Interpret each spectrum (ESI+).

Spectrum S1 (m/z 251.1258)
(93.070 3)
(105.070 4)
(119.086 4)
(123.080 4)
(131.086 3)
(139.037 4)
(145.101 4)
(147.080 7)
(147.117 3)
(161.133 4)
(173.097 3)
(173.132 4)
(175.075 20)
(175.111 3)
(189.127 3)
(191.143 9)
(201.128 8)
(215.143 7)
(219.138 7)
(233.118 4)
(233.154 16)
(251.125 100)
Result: Tentative composition C12H20NaO4+. This scan alone may not settle the call. RT = 8.4 min

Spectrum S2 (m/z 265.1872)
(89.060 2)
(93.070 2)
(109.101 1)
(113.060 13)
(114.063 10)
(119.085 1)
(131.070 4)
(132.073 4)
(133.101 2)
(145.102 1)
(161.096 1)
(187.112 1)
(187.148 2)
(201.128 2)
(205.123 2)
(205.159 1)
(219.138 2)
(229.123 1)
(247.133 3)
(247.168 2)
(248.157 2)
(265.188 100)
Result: Tentative composition C13H26N2NaO2+. This ion alone may not settle the call. RT = 8.4 min

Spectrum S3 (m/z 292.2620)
(93.070 2)
(113.059 2)
(141.070 20)
(148.076 3)
(203.143 4)
(219.174 100) [C15H23O+ (C4H11N lost)]
(234.146 1)
(274.180 3)
(274.216 2)
(274.252 2)
(292.263 9) [C19H34NO+ (precursor)]
Result: Tentative composition C19H34NO+. Confidence 0.79. RT = 8.4 min
